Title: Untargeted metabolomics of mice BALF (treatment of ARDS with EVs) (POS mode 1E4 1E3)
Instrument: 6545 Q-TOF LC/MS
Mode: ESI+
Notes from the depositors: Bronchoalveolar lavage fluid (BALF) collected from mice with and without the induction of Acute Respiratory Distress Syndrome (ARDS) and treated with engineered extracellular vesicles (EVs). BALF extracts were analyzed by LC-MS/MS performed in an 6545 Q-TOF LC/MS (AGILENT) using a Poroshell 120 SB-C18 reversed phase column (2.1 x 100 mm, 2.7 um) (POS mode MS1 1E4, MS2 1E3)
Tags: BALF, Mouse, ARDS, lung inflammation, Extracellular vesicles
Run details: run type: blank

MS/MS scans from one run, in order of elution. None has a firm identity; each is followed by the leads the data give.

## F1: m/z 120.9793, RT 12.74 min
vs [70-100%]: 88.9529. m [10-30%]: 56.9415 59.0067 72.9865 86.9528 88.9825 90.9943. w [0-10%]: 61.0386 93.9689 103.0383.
Neutral losses: CH4O to 88.9529.

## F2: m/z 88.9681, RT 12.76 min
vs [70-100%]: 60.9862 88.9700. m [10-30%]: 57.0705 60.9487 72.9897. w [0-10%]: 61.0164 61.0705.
Likely inorganic or metal-containing ion. Confidence 0.80.

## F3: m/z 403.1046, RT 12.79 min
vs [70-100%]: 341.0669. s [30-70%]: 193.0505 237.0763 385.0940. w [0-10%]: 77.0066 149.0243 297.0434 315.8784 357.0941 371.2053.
Tentatively O=C(O)c1ccc(C(=O)OCCOC(=O)c2ccc(C(=O)OCCO)cc2)cc1 (C20H18O9, [M+H]+). Confidence 0.51.
Fragment ions: 385.0940 C20H17O8+; 357.0941 C19H17O7+; 341.0669 C18H13O7+; 237.0763 C12H13O5+; 193.0505 C10H9O4+; 149.0243 C8H5O3+
Candidates for C20H18O9 [M+H]+, with the chance of each: O=C(O)c1ccc(C(=O)OCCOC(=O)c2ccc(C(=O)OCCO)cc2)cc1, p=51%; O=C(O)c1ccc(C(=O)OCCOCCOC(=O)c2ccc(C(=O)O)cc2)cc1, p=3%; not listed, p=46%

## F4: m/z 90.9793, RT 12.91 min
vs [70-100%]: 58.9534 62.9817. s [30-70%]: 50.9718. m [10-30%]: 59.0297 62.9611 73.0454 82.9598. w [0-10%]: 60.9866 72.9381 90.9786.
Likely inorganic or metal-containing ion. Confidence 0.80.

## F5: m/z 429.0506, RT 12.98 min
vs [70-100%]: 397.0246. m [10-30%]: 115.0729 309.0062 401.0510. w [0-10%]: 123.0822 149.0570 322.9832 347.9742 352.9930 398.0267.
Neutral losses: CH4O to 397.0246.

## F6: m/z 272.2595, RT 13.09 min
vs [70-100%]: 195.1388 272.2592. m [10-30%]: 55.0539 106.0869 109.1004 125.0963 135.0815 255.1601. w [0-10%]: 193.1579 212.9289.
Ion formula probably C16H34NO2+.

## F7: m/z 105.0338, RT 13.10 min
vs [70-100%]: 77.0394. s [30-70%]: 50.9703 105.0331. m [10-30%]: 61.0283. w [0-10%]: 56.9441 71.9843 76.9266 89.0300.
Ion formula probably C7H5O+. Confidence 0.68.
Fragment ions: 105.0331 C7H5O+ (precursor); 77.0394 C6H5+

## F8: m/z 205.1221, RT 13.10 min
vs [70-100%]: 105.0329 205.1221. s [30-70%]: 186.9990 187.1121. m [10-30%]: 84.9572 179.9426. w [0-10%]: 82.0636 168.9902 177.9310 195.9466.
Ion formula probably C13H17O2+. Another ion of the same compound would help confirm this. Confidence 0.69.
Fragment ions: 205.1221 C13H17O2+ (precursor); 187.1121 C13H15O+; 105.0329 C7H5O+

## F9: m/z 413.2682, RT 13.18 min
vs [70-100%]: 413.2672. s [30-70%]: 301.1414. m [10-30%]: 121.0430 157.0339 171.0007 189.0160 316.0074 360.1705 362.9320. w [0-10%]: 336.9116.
[M+Na]+ of C24H38O4; a weak lead is Diisooctyl phthalate, CC(C)CCCCCOC(=O)c1ccccc1C(=O)OCCCCCC(C)C or something close to it.

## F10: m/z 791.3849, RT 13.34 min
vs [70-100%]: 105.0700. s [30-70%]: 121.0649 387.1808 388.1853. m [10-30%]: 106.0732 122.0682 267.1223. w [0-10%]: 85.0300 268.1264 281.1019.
No confident match or formula.

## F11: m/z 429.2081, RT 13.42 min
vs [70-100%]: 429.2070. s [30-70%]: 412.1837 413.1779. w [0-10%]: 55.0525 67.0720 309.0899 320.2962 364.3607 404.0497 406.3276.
Ranked ion formulas (unconfirmed): C29H25N4+, score 0.57; C16H33N2O11+, score 0.18. The first would be C29H24N4 as [M+H]+. Assuming C29H25N4+: fragments: 413.1779 C28H21N4+, 412.1837 C29H22N3+.

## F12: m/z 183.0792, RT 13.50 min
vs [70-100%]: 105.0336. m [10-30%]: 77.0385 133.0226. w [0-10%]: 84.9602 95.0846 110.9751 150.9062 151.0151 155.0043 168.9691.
Ion formula probably C13H11O+. This scan alone may not settle the call. Confidence 0.66.
Fragment ions: 105.0336 C7H5O+; 77.0385 C6H5+
Candidates for C13H10O [M+H]+, with the chance of each: Benzophenone, O=C(c1ccccc1)c1ccccc1, p=21%; Atractylodin, CC=CC#CC#CC=Cc1ccco1, p=4%; not listed, p=75%

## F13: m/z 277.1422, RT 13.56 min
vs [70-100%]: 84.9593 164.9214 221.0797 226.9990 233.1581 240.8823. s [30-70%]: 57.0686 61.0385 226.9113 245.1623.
Neutral losses: C4H8 to 221.0797.

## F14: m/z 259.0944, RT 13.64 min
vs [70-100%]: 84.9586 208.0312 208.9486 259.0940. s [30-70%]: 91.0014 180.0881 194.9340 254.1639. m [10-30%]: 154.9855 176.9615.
No annotation.

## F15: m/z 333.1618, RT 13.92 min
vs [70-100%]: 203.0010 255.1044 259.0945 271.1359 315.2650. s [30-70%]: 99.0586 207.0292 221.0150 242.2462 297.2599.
Unassigned.

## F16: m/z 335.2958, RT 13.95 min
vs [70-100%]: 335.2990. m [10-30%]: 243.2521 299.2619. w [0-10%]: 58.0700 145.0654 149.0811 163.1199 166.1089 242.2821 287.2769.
Not annotated.

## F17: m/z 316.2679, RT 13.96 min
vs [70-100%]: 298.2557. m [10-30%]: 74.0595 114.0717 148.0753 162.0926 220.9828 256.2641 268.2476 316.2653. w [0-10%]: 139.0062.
Ranked ion formulas (unconfirmed): C18H38NOS+, score 0.12. Neutral losses: H2O to 298.2557.

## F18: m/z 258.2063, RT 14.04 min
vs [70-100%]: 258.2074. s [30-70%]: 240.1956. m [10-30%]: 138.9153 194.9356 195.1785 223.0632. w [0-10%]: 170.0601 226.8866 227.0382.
Ion formula probably C14H28NO3+. This scan alone may not settle the call.

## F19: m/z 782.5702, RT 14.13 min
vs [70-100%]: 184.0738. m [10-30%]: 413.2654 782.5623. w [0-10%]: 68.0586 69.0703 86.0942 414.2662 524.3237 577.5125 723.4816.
Likely the lipid PC 36:4 (C44H80NO8P, [M+H]+). Confidence 0.80.
Fragment ions: 782.5623 C44H81NO8P+ (precursor); 414.2662 C25H36NO4+; 184.0738 C5H15NO4P+

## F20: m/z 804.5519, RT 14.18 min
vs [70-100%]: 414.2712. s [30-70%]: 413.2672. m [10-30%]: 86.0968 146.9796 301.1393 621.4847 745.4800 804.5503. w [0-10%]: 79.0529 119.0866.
Likely the lipid PC 36:4 (C44H80NO8P, [M+Na]+). Another ion of the same compound would help confirm this. Confidence 0.72.
Fragment ions: 804.5503 C44H80NNaO8P+ (precursor); 745.4800 C41H71NaO8P+; 414.2712 C20H42NNaO4P+; 119.0866 C9H11+; 86.0968 C5H12N+

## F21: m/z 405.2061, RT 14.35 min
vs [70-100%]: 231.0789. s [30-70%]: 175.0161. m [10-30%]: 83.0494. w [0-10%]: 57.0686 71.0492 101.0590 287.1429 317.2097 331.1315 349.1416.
Ranked ion formulas (unconfirmed): C26H29O4+, score 0.45.

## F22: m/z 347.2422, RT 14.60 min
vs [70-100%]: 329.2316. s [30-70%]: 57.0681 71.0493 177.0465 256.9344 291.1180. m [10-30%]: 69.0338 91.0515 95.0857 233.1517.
Neutral losses: H2O to 329.2316.

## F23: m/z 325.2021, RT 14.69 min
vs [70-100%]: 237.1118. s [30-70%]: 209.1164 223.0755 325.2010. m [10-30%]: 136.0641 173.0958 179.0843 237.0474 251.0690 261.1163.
Unknown.

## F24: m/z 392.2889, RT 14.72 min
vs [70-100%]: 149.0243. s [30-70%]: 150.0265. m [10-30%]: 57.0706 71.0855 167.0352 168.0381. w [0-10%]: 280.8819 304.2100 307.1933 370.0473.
Unknown.

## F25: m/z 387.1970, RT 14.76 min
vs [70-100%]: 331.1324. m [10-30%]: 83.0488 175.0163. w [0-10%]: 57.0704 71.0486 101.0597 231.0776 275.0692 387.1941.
Ion formula probably C19H32O6P+. Confidence 0.66.
Fragment ions: 387.1941 C19H32O6P+ (precursor); 331.1324 C15H24O6P+; 275.0692 C11H16O6P+; 231.0776 C10H16O4P+; 83.0488 C5H7O+
Candidates for C19H31O6P [M+H]+, with the chance of each: CC(C)(C)c1ccc(OP2(=O)OCC(CO)(CO)CO2)c(C(C)(C)C)c1 (in silico), p=18%; not listed, p=82%

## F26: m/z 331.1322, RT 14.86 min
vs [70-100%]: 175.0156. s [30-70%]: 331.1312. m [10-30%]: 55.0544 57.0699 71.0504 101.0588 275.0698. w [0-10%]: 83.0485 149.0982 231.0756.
Ranked ion formulas (unconfirmed): C14H23N2O5S+, score 0.10. Neutral losses: C4H8 to 275.0698.

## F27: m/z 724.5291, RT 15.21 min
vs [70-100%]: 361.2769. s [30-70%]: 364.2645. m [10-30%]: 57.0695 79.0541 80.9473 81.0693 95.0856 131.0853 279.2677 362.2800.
C41H75NO7P+; most likely C41H74NO7P as [M+H]+. No structure assigned. Class: Glycerophospholipids. Confidence 0.99.
Fragment ions: 279.2677 C19H35O+; 131.0853 C10H11+; 95.0856 C7H11+; 81.0693 C6H9+; 79.0541 C6H7+; 57.0695 C4H9+

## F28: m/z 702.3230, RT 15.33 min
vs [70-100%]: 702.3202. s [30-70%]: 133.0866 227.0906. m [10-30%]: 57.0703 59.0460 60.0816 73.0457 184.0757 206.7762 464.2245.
Unassigned.

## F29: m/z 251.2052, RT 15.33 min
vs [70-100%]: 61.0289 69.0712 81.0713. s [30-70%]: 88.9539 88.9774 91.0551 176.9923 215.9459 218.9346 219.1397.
Unassigned.

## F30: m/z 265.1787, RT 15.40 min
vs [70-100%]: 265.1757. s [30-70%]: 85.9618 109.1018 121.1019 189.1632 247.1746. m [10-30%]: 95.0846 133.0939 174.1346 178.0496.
Ranked ion formulas (unconfirmed): C16H25O3+, score 0.24.

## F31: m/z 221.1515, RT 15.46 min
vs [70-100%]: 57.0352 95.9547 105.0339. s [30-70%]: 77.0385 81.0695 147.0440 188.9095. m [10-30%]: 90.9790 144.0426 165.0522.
Ion formula C12H22NaO2+; adduct and structure open. Another ion of the same compound would help confirm this. Some main peaks are unassigned, so the spectrum may be mixed.

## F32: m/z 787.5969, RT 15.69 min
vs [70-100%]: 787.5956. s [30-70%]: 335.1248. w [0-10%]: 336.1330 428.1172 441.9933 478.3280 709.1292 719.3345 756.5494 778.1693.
Ion formula probably C41H85N2NaO8P+. Another ion of the same compound would help confirm this.

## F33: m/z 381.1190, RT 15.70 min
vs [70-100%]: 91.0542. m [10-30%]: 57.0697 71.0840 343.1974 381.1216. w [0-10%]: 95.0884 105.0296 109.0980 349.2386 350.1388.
Unknown.

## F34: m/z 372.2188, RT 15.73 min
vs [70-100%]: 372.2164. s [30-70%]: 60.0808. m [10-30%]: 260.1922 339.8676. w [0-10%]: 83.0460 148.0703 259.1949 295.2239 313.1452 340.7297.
Neutral losses: C3H9N to 313.1452.
